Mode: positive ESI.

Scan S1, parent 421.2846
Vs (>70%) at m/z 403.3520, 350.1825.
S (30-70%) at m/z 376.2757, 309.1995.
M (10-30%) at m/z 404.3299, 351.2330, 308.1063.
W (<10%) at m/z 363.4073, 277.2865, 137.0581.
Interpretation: Ion formula C27H37N2O2+; adduct and structure open. This scan alone may not settle the call. Retention 2372 s.

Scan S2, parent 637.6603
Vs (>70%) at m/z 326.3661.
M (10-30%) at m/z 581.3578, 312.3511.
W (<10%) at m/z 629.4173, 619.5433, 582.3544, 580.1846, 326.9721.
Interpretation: Candidate ion formulas, none certain: C41H85N2O2+ (47% of fragment height). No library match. Retention 2375 s.

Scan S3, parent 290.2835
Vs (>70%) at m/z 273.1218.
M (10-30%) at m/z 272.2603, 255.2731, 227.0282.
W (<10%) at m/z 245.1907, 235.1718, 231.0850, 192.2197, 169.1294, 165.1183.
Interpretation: Ion formula probably C20H36N+. Much of the strong signal is not assigned to this ion. Retention 2395 s.

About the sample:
Organism: Homo sapiens
MS platform: LTQ Orbitrap Velos
Extract: MPLEx chloroform phase (lipids)
Time: 36 h
Treatment: icMERS-CoV infection
Method: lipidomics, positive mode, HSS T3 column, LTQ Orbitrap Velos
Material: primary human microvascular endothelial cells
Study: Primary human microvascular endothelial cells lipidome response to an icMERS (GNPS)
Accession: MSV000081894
